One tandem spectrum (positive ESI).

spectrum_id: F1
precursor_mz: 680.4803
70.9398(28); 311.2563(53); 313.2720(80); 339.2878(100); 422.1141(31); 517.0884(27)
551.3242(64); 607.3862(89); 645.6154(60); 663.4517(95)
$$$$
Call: Tentative composition C42H67NO4P+. This scan alone may not settle the call.

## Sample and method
Sample origin: Homo sapiens
Acquired on: Thermo Q Exactive Orbitrap
Sample metadata: strain: CWR22res; material: prostate cancer cells; extract: butanol-methanol 1:1; genotype: THEM6 overexpression; chromatography: Reversed phase; Acquity CSH C18 (100 x 2.1mm, 1.7um); condition: CWR22res_T6_OE
Study: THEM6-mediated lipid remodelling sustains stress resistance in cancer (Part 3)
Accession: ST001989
